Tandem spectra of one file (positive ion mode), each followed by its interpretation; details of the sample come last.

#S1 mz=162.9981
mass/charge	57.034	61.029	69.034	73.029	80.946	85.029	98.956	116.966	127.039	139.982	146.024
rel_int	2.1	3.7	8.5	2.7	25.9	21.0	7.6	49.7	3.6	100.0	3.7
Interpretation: Likely inorganic or metal-containing ion. This scan alone may not settle the call. (p = 0.78). RT = 109 s

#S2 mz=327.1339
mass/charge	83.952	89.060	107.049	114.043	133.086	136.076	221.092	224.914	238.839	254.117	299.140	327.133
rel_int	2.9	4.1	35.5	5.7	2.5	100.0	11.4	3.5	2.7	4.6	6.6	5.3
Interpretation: Likely O=C1NC(Cc2ccc(O)cc2)C(=O)NC1Cc1ccc(O)cc1 or a close isomer (C18H18N2O4, [M+H]+). Class: Carboxylic acids and derivatives. (p = 0.77). RT = 109 s.
Possible structures for C18H18N2O4 [M+H]+ (probability): O=C1NC(Cc2ccc(O)cc2)C(=O)NC1Cc1ccc(O)cc1: 0.77; none of these: 0.23
Peak assignments: m/z 107.049 C7H7O+; m/z 136.076 C8H10NO+; m/z 221.092 C11H13N2O3+; m/z 254.117 C16H16NO2+; m/z 299.140 C17H19N2O3+; m/z 327.133 C18H19N2O4+ precursor

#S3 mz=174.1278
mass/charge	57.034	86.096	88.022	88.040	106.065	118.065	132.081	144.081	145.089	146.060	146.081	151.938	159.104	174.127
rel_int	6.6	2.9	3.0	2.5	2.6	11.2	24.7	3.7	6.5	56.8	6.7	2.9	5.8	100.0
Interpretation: The ion is C12H16N+. This scan alone may not settle the call. RT = 111 s

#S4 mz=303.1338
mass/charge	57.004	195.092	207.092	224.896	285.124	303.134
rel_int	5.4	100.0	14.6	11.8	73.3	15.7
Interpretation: [M+H]+ of C16H18N2O4; best candidate, uncertain: Aspergillspin B, OCC(O)C(O)CC(O)c1nccc2c1[nH]c1ccccc12. (p = 0.54). RT = 112 s.
Possible structures for C16H18N2O4 [M+H]+ (probability): Aspergillspin B, OCC(O)C(O)CC(O)c1nccc2c1[nH]c1ccccc12: 0.54; none of these: 0.46
Peak assignments: m/z 195.092 C13H11N2+; m/z 207.092 C14H11N2+; m/z 285.124 C16H17N2O3+; m/z 303.134 C16H19N2O4+ precursor

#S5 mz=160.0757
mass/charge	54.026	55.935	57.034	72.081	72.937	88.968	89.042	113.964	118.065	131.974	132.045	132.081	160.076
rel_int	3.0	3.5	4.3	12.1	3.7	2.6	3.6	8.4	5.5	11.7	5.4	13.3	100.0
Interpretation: The ion is C10H10NO+. RT = 113 s

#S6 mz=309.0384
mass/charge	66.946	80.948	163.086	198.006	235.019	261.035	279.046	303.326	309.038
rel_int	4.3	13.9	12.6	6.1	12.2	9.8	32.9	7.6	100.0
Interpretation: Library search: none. No formula scored well. Mass differences fit CH4S to 261.035. RT = 114 s

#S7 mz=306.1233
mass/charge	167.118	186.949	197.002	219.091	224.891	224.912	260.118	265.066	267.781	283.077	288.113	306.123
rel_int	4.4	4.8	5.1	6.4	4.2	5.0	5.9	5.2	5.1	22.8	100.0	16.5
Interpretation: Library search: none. Formula candidates: C18H16N3O2+ 0.59. The first would be C18H15N3O2 as [M+H]+. Assuming C18H16N3O2+: assigned ions: 288.113 C18H14N3O+, 260.118 C17H14N3+. Mass differences fit H2O to 288.113. RT = 115 s

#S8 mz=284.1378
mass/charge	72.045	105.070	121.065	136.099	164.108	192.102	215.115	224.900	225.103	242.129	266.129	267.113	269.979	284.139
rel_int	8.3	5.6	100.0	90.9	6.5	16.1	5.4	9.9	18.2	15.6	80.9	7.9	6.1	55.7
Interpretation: Tentative composition C16H18N3O2+. (p = 0.60). RT = 115 s.
Peak assignments: m/z 72.045 C3H6NO+; m/z 105.070 C8H9+; m/z 121.065 C8H9O+; m/z 136.099 C8H12N2+•; m/z 164.108 C10H14NO+; m/z 192.102 C11H14NO2+; m/z 225.103 C14H13N2O+; m/z 242.129 C14H16N3O+; m/z 266.129 C16H16N3O+; m/z 267.113 C16H15N2O2+; m/z 284.139 C16H18N3O2+ precursor

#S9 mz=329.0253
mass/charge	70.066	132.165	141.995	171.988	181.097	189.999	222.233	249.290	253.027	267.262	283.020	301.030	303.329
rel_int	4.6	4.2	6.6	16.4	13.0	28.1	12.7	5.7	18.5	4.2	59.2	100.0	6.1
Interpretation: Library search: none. Formula candidates: C11H9N2O10+ 0.79. The first would be C11H8N2O10 as [M+H]+. Assuming C11H9N2O10+: fragment formulas: 301.030 C10H9N2O9+, 283.020 C10H7N2O8+, 189.999 C5H4NO7+. Mass differences fit CO to 301.030, CH2O2 to 283.020. RT = 117 s

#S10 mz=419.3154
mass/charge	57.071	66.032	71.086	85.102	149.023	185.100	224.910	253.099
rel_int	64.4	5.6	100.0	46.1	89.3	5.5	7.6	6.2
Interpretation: C26H43O4+; most likely C26H42O4 as [M+H]+. No structure assigned. Class: Benzene and substituted derivatives. (p = 0.97). RT = 118 s.
Possible structures for C26H42O4 [M+H]+ (probability): Diisononyl phthalate, CC(C)CCCCCCOC(=O)c1ccccc1C(=O)OCCCCCCC(C)C: 0.30; Bis(3,5,5-trimethylhexyl) phthalate, CC(CCOC(=O)c1ccccc1C(=O)OCCC(C)CC(C)(C)C)CC(C)(C)C: 0.05; bis(2,4-dimethylheptyl) benzene-1,2-dicarboxylate, CCCC(C)CC(C)COC(=O)c1ccccc1C(=O)OCC(C)CC(C)CCC: 0.03; none of these: 0.62
Peak assignments: m/z 57.071 C4H9+; m/z 71.086 C5H11+; m/z 85.102 C6H13+; m/z 149.023 C8H5O3+

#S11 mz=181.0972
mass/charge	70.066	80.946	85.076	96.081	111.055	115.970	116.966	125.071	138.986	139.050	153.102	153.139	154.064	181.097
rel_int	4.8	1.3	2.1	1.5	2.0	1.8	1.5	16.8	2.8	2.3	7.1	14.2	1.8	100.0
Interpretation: Tentative composition C9H13N2O2+. May be an in-source fragment. (p = 0.89). RT = 124 s.
Peak assignments: m/z 70.066 C4H8N+; m/z 85.076 C4H9N2+; m/z 96.081 C6H10N+; m/z 111.055 C5H7N2O+; m/z 125.071 C6H9N2O+; m/z 139.050 C6H7N2O2+; m/z 153.102 C8H13N2O+; m/z 181.097 C9H13N2O2+ precursor

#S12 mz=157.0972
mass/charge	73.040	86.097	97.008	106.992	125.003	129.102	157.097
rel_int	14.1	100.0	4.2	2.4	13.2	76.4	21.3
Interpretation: C7H13N2O2+; most likely C7H12N2O2 as [M+H]+. No structure assigned. (p = 0.73). RT = 124 s.
Possible structures (probability): 5-isobutylhydantoin, CC(C)CC1NC(=O)NC1=O as [M+H]+: 0.14; 5-butan-2-ylimidazolidine-2,4-dione, CCC(C)C1NC(=O)NC1=O as [M+H]+: 0.05; CC(C)CC(NC(N)=O)C(=O)O as [M+H-H2O]+: 0.04; none of these: 0.77
Peak assignments: m/z 73.040 C2H5N2O+; m/z 86.097 C5H12N+; m/z 129.102 C6H13N2O+; m/z 157.097 C7H13N2O2+ precursor

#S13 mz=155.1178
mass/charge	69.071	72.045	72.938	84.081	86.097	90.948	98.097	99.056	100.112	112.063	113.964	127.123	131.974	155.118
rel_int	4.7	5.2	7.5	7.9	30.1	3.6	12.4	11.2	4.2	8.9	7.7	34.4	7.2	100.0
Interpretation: C8H15N2O+; most likely C8H14N2O as [M+H]+. No structure assigned. (p = 0.74). RT = 125 s.
Peak assignments: m/z 69.071 C5H9+; m/z 72.045 C3H6NO+; m/z 84.081 C5H10N+; m/z 86.097 C5H12N+; m/z 98.097 C6H12N+; m/z 99.056 C4H7N2O+; m/z 100.112 C6H14N+; m/z 127.123 C7H15N2+; m/z 155.118 C8H15N2O+ precursor

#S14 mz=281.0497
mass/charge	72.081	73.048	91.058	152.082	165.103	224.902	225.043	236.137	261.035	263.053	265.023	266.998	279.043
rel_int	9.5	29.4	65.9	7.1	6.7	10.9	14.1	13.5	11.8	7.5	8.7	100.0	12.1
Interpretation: Likely siloxane background ion. (p = 0.95). RT = 126 s

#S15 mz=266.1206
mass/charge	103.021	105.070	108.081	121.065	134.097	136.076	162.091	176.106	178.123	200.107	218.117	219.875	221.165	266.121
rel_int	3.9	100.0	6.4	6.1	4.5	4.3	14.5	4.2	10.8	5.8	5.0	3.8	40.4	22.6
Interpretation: C14H20NO2S+; most likely C14H19NO2S as [M+H]+. No structure assigned. Class: Benzene and substituted derivatives. (p = 0.87). RT = 127 s.
Peak assignments: m/z 105.070 C8H9+; m/z 108.081 C7H10N+; m/z 121.065 C8H9O+; m/z 134.097 C9H12N+; m/z 136.076 C8H10NO+; m/z 162.091 C10H12NO+; m/z 176.106 C11H14NO+; m/z 178.123 C11H16NO+; m/z 200.107 C13H14NO+; m/z 218.117 C13H16NO2+; m/z 266.121 C14H20NO2S+ precursor

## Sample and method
Organism or sample type: Escherichia coli
Mass spectrometer: Q Exactive HF
Preparation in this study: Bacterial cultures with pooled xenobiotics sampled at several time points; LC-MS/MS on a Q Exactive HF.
Time: time point 8
Method: Q Exactive HF
Title: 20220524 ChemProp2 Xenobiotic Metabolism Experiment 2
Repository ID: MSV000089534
